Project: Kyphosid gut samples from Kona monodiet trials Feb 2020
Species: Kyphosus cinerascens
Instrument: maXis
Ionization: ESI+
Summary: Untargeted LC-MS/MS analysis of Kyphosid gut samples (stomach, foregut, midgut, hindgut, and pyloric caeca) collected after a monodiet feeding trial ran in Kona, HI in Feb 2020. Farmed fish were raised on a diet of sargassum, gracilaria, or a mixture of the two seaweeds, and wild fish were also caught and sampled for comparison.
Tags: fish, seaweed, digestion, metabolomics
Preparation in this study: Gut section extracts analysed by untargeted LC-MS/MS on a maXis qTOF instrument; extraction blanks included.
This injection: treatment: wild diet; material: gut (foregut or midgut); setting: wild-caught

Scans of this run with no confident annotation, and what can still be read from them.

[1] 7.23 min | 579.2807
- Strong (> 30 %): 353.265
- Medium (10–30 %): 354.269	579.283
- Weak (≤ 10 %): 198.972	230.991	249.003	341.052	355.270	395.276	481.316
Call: Likely the lipid SQMG 16:0 (C25H48O11S, [M+Na]+).
Peak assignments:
- 198.972 C3H3O10+
- 353.265 C19H38NaO4+
- 579.283 C25H48NaO11S+ precursor

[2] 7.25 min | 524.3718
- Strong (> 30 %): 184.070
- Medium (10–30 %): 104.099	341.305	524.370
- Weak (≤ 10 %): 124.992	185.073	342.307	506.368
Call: The ion is C26H55NO7P+. A better scan would help confirm this.

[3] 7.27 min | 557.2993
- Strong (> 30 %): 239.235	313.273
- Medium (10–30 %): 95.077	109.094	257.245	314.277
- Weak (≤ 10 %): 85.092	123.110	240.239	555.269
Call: The ion is C25H49O11S+. A better scan would help confirm this.

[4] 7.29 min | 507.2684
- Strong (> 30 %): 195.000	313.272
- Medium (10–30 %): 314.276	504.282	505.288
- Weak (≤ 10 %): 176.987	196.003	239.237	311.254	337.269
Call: The ion is C22H45NaO9P+.

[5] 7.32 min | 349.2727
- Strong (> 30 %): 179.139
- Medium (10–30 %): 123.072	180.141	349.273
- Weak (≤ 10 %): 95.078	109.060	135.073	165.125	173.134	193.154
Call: The ion is C22H37O3+. A better scan would help confirm this. Much of the strong signal is not assigned to this ion.

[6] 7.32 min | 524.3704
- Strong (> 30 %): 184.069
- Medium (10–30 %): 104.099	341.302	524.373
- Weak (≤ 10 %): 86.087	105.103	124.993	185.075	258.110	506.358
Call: The ion is C26H55NO7P+. A better scan would help confirm this.

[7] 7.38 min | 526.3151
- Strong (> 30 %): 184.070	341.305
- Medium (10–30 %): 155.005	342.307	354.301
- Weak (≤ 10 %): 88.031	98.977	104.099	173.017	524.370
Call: Tentatively the lipid LPS 18:0 (C24H48NO9P, [M+H]+).
Peak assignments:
- 341.305 C21H41O3+
- 354.301 C21H40NO3+

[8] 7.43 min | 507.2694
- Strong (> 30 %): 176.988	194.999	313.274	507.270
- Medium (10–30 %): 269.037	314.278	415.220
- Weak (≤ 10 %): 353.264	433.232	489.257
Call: The ion is C22H45NaO9P+.
